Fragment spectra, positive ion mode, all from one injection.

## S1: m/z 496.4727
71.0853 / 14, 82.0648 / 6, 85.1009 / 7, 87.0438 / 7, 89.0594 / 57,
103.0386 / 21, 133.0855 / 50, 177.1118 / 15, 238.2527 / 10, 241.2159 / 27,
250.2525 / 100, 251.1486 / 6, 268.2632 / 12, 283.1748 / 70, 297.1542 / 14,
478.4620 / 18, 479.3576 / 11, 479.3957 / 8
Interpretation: Fragments with one fitting formula: 103.0386 C4H7O3+, 89.0594 C4H9O2+, 87.0438 C4H7O2+, 85.1009 C6H13+, 82.0648 C5H8N+, 71.0853 C5H11+. Often a marker: 89.0594 (polyethylene glycol unit); isomers are possible. The spectrum may be mixed. Retention 6.2 min. CE 35.

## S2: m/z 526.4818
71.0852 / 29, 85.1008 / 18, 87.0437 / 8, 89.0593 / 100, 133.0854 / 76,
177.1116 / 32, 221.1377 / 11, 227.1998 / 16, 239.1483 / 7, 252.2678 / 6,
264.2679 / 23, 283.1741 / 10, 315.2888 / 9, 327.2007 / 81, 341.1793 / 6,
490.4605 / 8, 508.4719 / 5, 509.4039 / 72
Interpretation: Best ion formula, uncertain: C32H64NO4+. This spectrum alone may not be enough to confirm it. (p = 0.57) The spectrum may be mixed. Retention 6.3 min. CE 35.
Annotated peaks: 71.0852 = C5H11+; 85.1008 = C6H13+; 87.0437 = C4H7O2+; 227.1998 = C14H27O2+; 252.2678 = C17H34N+; 264.2679 = C18H34N+; 315.2888 = C19H39O3+; 490.4605 = C32H60NO2+ loss of 2 H2O; 508.4719 = C32H62NO3+ loss of H2O

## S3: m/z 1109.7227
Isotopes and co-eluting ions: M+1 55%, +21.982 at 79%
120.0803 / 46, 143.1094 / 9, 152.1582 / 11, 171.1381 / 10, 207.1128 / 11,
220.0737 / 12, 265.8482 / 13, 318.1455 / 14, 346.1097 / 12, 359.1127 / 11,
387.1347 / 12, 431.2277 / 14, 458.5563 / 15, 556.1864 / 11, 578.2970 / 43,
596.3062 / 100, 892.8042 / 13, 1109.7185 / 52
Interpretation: Fragments with one fitting formula: 171.1381 C10H19O2+, 120.0803 C8H10N+. Often a marker: 120.0803 (phenylalanine immonium); isomers are possible. Retention 6.3 min. CE 35.

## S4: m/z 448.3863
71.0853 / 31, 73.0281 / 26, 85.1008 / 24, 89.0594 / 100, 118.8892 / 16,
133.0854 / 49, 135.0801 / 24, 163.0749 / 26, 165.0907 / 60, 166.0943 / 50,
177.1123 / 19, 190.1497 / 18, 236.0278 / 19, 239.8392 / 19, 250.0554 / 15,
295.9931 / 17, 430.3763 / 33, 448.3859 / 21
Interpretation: Best ion formula, uncertain: C29H51O3+. The selected precursor is its M+1 isotope peak. (p = 0.73) The spectrum may be mixed. Retention 6.4 min. CE 35.

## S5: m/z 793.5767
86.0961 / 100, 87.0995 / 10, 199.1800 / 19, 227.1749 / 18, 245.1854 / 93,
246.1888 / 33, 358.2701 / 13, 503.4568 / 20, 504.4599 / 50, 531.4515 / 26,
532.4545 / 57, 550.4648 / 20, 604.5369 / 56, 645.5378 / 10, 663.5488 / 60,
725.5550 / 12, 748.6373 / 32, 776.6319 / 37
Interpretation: Fragments with one fitting formula: 86.0961 C5H12N+. The spectrum may be mixed. Retention 6.5 min. CE 35.

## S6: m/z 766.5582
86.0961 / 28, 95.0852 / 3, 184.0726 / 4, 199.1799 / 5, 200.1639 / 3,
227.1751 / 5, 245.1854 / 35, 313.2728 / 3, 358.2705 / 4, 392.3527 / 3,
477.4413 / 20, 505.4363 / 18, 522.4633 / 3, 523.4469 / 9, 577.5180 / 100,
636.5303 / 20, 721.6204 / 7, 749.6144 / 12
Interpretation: Best ion formula, uncertain: C40H81NO10P+. (p = 0.70) The spectrum may be mixed. Retention 6.5 min. CE 35.
Annotated peaks: 477.4413 = C28H62O3P+; 505.4363 = C29H62O4P+; 523.4469 = C29H64O5P+; 577.5180 = C37H69O4+ loss of C3H12NO6P; 636.5303 = C35H75NO6P+ loss of C5H6O4

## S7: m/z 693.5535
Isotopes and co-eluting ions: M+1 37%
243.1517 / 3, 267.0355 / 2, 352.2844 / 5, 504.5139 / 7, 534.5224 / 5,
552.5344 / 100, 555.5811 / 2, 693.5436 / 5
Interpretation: Probably PE-Cer 35:0;O3, C37H77N2O7P, as [M+H]+. (p = 0.78). Retention 6.6 min. CE 35.
Annotated peaks: 352.2844 = C21H38NO3+; 504.5139 = C34H66NO+ loss of C3H12NO6P; 534.5224 = C35H68NO2+ loss of C2H10NO5P; 552.5344 = C35H70NO3+ loss of C2H8NO4P

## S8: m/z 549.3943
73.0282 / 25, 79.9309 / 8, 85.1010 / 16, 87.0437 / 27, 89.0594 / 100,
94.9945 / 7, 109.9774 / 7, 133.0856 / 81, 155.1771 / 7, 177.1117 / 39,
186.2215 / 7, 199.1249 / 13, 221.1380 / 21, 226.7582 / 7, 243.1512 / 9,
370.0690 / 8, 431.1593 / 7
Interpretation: Fragments with one fitting formula: 89.0594 C4H9O2+, 87.0437 C4H7O2+, 85.1010 C6H13+, 73.0282 C3H5O2+. Often a marker: 89.0594 (polyethylene glycol unit); isomers are possible. The spectrum may be mixed. Retention 6.6 min. CE 35.

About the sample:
Organism or sample type: Homo sapiens
MS platform: Obitrap ID-X Tribrid
Sample: material: tibial bone; method: reversed-phase C18, positive ESI, lipidomics; clinical group: deceased body donor; decomposition stage: Skeletonised; time: 219 days post-mortem
Project: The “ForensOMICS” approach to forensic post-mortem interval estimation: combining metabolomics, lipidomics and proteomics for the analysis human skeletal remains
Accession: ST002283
